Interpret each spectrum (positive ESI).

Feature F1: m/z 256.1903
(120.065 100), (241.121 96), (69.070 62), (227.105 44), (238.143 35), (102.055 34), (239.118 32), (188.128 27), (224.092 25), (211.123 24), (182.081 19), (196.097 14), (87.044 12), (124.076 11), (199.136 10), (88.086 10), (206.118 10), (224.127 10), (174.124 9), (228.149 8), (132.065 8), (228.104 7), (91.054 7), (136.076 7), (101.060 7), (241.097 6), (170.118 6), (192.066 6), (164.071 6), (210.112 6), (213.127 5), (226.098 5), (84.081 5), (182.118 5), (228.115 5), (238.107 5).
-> Losses from the precursor: C5H8 to 188.128. Best ion formula, uncertain: C14H26NO3+. Elutes at 6.3 min.

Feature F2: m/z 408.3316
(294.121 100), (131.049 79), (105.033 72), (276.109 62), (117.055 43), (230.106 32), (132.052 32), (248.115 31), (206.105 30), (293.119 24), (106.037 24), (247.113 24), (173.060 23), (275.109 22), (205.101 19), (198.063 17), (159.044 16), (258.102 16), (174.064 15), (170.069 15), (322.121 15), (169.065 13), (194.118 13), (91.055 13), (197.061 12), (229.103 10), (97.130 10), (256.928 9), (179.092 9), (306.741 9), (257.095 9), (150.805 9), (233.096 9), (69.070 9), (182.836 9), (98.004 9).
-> Low-mass fragments fit 117.055 C5H9O3+, 91.055 C7H7+, 69.070 C5H9+. No confident formula. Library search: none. Elutes at 16.5 min.

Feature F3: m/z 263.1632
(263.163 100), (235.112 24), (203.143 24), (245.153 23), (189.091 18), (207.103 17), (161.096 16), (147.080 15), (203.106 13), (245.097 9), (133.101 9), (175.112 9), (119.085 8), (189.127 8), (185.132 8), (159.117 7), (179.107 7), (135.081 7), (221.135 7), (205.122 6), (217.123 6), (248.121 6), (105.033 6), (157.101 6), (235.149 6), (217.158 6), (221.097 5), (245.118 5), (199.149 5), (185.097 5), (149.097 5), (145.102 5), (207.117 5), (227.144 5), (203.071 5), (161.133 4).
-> Losses from the precursor: H2O to 245.153, CH2O2 to 217.158, C2H4O2 to 203.143. Composition C16H23O3+; not identified further. Estimated probability 1.00. Elutes at 12.8 min.

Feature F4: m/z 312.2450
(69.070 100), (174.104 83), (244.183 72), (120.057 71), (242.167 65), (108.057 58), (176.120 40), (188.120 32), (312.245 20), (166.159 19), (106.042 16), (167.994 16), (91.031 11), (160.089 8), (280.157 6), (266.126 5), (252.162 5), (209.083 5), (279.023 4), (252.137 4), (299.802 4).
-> Losses from the precursor: C5H8 to 244.183. Low-mass fragments fit 166.159 C11H20N+, 69.070 C5H9+. Ranked ion formulas (unconfirmed): C19H35ClN+ (score 0.08, explains 80%). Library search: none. Elutes at 12.1 min.

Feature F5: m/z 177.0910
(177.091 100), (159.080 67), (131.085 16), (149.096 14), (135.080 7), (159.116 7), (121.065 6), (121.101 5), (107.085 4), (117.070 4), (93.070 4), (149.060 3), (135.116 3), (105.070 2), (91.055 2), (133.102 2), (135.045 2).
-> Losses from the precursor: H2O to 159.080, CO to 149.096, C2H2O to 135.080, CH2O2 to 131.085. Likely formula C11H12O2 ([M+H]+, ion C11H13O2+). Estimated probability 0.74. Elutes at 12.0 min.

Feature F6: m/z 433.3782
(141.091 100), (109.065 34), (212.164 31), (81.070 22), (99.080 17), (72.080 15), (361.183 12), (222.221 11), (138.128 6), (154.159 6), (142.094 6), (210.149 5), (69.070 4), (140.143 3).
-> Fragment formulas: 141.091 C8H13O2+, 109.065 C7H9O+. Best ion formula, uncertain: C27H49N2O2+. Estimated probability 0.73. Elutes at 8.3 min.

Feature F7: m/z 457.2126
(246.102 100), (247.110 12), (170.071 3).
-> Tentatively Sudan Black B, CC1(C)Nc2cccc3c(N=Nc4ccc(N=Nc5ccccc5)c5ccccc45)ccc(c23)N1 (C29H24N6, [M+H]+). Estimated probability 0.68. Elutes at 22.1 min.
Structure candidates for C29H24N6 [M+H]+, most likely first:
Sudan Black B, CC1(C)Nc2cccc3c(N=Nc4ccc(N=Nc5ccccc5)c5ccccc45)ccc(c23)N1 0.68
CC1(C)Nc2cccc3ccc(N=Nc4ccc(N=Nc5ccccc5)c5ccccc45)c(c23)N1 0.08
none of these 0.24

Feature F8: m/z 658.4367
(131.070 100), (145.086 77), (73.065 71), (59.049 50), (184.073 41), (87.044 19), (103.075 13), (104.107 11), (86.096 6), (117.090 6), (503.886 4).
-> Low-mass fragments fit 145.086 C7H13O3+, 131.070 C6H11O3+, 87.044 C4H7O2+, 73.065 C4H9O+, 59.049 C3H7O+. Ranked ion formulas (unconfirmed): C31H64NO13+ (score 0.86, explains 97%). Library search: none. Elutes at 17.7 min.

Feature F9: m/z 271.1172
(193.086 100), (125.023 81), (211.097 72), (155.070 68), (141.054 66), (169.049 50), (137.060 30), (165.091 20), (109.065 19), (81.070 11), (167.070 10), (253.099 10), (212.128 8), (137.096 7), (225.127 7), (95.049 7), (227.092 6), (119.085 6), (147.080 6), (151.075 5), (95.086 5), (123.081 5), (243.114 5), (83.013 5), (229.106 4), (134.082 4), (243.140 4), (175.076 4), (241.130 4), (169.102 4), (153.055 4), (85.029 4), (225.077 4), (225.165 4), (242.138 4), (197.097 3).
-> Losses from the precursor: C2H4O2 to 211.097, C6H10O5 to 109.065. Ranked ion formulas (unconfirmed): C13H19O6+ (score 0.86, explains 88%). If right, neutral C13H18O6, [M+H]+. Under C13H19O6+: peaks explained: 211.097 C11H15O4+, 193.086 C11H13O3+, 155.070 C8H11O3+, 125.023 C6H5O3+. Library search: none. Elutes at 6.9 min.

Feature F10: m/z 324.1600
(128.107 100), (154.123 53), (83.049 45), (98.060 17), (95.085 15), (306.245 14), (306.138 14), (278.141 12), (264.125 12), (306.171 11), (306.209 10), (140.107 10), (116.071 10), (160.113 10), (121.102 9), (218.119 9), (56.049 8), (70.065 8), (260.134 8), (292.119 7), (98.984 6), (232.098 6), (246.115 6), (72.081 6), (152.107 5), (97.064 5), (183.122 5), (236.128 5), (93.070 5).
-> Low-mass fragments fit 154.123 C9H16NO+, 128.107 C7H14NO+, 98.060 C5H8NO+, 95.085 C7H11+, 83.049 C5H7O+. Ranked ion formulas (unconfirmed): C17H23FNO4+ (score 0.85, explains 67%); C20H22NO3+ (score 0.14, explains 59%). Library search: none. Elutes at 7.5 min.

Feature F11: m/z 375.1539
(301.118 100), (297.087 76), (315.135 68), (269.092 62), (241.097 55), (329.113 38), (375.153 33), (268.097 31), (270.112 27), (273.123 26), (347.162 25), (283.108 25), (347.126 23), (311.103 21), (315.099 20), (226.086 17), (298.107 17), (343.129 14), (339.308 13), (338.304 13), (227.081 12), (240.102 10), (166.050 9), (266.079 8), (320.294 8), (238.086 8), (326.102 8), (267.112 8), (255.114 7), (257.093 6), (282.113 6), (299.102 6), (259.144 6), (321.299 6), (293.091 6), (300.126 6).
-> Losses from the precursor: CH4O to 343.129, C2H6O to 329.113. Likely formula C19H22N2O6 ([M+H]+, ion C19H23N2O6+). Estimated probability 0.89. Elutes at 9.3 min.

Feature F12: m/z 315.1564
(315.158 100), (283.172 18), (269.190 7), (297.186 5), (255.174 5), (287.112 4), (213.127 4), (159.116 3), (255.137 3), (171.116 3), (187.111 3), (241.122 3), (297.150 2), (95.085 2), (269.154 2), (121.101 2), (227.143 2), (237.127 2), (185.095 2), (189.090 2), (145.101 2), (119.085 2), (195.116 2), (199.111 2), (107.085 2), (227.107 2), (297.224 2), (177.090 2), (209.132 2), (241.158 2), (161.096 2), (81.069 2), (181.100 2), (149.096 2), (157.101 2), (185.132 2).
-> Fragments: 255.137 C17H19O2+, 241.122 C16H17O2+, 213.127 C15H17O+, 187.111 C13H15O+, 171.116 C13H15+, 159.116 C12H15+. Best ion formula, uncertain: C17H24NaO4+. Estimated probability 0.58. Elutes at 15.5 min.
Structure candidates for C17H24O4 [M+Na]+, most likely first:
Trichodermin, CC(=O)OC1CC2OC3C=C(C)CCC3(C)C1(C)C21CO1 0.42
none of these 0.58

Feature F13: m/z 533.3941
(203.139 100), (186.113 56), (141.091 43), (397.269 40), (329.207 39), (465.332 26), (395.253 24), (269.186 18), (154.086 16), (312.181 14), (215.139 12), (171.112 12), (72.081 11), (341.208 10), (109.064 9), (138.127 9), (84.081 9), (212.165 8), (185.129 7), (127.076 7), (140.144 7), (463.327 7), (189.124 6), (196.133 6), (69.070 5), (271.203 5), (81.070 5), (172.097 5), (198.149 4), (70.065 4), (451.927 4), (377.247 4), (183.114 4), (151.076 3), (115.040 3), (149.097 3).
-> Losses from the precursor: C5H8 to 465.332. Best ion formula, uncertain: C31H53N2O5+. Estimated probability 0.83. Elutes at 12.0 min.

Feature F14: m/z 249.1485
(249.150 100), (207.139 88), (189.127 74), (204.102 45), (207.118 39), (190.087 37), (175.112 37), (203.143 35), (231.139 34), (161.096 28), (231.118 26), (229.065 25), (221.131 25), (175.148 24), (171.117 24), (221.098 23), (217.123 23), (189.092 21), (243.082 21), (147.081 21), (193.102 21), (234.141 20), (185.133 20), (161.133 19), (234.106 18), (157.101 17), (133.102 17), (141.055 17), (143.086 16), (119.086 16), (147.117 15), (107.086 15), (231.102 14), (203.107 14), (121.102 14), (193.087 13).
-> Losses from the precursor: C2H2O to 207.139, CH2O2 to 203.143, C2H4O2 to 189.127, C2H2O3 to 175.148. Peaks explained: 203.143 C14H19O+, 189.127 C13H17O+, 175.112 C12H15O+. Likely formula C15H20O3 ([M+H]+, ion C15H21O3+). Elutes at 16.0 min.

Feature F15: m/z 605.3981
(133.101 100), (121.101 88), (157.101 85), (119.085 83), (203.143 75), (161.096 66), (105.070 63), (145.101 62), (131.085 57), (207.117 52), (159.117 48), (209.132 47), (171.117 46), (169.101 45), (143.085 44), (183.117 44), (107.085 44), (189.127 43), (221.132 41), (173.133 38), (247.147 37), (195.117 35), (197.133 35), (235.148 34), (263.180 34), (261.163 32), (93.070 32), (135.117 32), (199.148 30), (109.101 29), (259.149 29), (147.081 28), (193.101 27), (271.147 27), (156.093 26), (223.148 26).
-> Best ion formula, uncertain: C42H53O3+. Estimated probability 0.77. Elutes at 21.0 min.

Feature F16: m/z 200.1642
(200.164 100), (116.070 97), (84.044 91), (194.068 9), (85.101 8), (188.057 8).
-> Likely formula C11H21NO2 ([M+H]+, ion C11H22NO2+). Estimated probability 0.71. Elutes at 11.3 min.

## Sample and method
Source given for the study: environmental samples
MS platform: Q Exactive
Preparation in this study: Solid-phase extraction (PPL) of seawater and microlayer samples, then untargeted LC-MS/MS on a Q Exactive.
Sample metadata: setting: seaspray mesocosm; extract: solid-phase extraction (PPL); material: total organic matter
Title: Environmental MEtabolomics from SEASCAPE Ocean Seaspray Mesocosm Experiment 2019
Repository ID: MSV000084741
